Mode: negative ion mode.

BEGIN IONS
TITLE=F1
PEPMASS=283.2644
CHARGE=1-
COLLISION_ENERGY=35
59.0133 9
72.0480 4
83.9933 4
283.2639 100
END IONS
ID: C18H35O2-; most likely C18H36O2 as [M-H]-. No structure assigned. tR 496 s.
Structure candidates for C18H36O2 [M-H]-, most likely first: Palmityl acetate, CCCCCCCCCCCCCCCCOC(C)=O: 0.25; none of these: 0.75
Fragment ions: 283.2639: C18H35O2- precursor; 59.0133: C2H3O2-

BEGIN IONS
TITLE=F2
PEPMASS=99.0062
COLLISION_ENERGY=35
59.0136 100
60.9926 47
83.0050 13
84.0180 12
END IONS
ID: Probably not a sample metabolite as such: salt cluster ion, C2H4O3Na-. A better scan would help confirm this. tR 496 s.

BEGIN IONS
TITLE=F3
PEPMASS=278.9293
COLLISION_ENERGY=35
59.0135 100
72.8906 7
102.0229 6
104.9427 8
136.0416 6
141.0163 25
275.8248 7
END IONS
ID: Probably not a sample metabolite as such: salt cluster ion, C4H6O8ClNaK-. A better scan would help confirm this. tR 496 s.

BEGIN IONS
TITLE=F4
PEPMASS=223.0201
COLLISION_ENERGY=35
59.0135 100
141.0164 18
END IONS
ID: Probably not a sample metabolite as such: salt cluster ion, C6H9O6Na2-. tR 497 s.

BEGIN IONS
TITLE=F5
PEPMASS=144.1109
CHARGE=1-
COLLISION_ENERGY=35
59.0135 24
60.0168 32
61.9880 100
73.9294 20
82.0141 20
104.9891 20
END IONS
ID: Best ion formula, uncertain: C8H15O2-. The selected precursor is its M+1 isotope peak. tR 497 s.

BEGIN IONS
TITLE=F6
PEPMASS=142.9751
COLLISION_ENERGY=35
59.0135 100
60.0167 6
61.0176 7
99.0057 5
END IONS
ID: Best ion formula, uncertain: C2H4ClO5-. This ion alone may not settle the call. The spectrum may be mixed. tR 498 s.

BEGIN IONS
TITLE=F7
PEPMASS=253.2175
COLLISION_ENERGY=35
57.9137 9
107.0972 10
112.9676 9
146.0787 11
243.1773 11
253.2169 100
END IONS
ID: Best ion formula, uncertain: C16H29O2-. tR 498 s.

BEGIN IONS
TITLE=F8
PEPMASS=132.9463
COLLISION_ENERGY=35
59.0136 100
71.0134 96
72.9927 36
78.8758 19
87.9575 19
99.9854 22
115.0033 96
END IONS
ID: Formula: undetermined. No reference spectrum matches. The spectrum may be mixed. tR 498 s.

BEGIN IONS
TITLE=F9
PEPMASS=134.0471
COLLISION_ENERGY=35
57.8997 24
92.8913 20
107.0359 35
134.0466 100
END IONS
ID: The ion is C5H4N5-. tR 498 s.

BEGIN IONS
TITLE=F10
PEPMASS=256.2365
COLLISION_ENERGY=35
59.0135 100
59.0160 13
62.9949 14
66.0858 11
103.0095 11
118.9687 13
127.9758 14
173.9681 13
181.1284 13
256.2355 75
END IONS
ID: The ion is C16H31O2-. The selected precursor is its M+1 isotope peak. tR 498 s.

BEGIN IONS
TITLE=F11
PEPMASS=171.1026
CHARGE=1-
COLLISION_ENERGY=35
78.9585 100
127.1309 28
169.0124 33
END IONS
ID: Best ion formula, uncertain: C9H15O3-. Much of the strong signal is not assigned to this ion. The spectrum may be mixed. tR 498 s.

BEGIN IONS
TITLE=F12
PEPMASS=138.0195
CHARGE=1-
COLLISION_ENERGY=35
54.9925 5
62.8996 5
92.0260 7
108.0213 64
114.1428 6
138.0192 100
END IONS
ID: C6H4NO3-; most likely C6H5NO3 as [M-H]-. No structure assigned. tR 499 s.

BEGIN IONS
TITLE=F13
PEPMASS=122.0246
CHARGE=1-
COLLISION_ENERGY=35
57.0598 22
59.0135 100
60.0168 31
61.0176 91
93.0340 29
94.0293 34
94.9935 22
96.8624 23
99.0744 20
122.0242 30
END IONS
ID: C6H4NO2-; most likely C6H5NO2 as [M-H]-. No structure assigned. tR 500 s.

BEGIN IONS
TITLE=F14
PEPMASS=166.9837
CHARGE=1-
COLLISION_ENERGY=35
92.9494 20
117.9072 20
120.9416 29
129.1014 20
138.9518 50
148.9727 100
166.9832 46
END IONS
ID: Likely inorganic or metal-containing ion. A better scan would help confirm this. tR 500 s.

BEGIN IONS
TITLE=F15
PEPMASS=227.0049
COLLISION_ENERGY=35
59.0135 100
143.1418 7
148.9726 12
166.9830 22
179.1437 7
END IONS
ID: Tentative formulas, best first: C6H11O5S2- 0.11. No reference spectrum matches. The spectrum may be mixed. tR 500 s.

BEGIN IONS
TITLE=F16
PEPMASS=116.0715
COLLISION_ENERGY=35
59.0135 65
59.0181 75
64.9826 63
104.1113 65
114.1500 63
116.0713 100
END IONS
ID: The ion is C5H10NO2-. A better scan would help confirm this. Much of the strong signal is not assigned to this ion. tR 500 s.

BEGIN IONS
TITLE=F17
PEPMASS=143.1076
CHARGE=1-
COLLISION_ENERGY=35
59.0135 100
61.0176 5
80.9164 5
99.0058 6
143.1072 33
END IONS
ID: C8H15O2-; most likely C8H16O2 as [M-H]-. No structure assigned. A better scan would help confirm this. tR 501 s.
Structure candidates for C8H16O2 [M-H]-, most likely first: Hexyl acetate, CCCCCCOC(C)=O: 0.22; none of these: 0.78
Fragment ions: 143.1072: C8H15O2- precursor; 59.0135: C2H3O2-

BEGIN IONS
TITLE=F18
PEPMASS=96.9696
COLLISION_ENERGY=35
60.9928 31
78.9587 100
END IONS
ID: CH2ClO3-; most likely CH3ClO3 as [M-H]-. No structure assigned. A better scan would help confirm this. tR 501 s.
Structure candidates, most likely first: chloromethanetriol, OC(O)(O)Cl as [M-H]-: 0.32; Carbonic acid, O=C(O)O as [M+Cl]-: 0.06; none of these: 0.62
Fragment ions: 78.9587: CClO2-; 60.9928: CHO3-

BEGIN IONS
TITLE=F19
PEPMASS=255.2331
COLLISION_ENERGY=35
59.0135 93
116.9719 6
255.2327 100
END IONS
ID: C16H31O2-; most likely C16H32O2 as [M-H]-. No structure assigned. tR 501 s.
Structure candidates for C16H32O2 [M-H]-, most likely first: tetradecan-2-yl acetate, CCCCCCCCCCCCC(C)OC(C)=O: 0.09; Tetradecyl acetate, CCCCCCCCCCCCCCOC(C)=O: 0.06; tetradecan-6-yl acetate, CCCCCCCCC(CCCCC)OC(C)=O: 0.05; tetradecan-7-yl acetate, CCCCCCCC(CCCCCC)OC(C)=O: 0.05; none of these: 0.75
Fragment ions: 255.2327: C16H31O2- precursor; 59.0135: C2H3O2-

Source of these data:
Organism: Vibrio cholerae
Acquired on: Thermo Fusion Orbitrap
Method: hilic neg
Strain: N16961 background
Material: bacterial cells
Run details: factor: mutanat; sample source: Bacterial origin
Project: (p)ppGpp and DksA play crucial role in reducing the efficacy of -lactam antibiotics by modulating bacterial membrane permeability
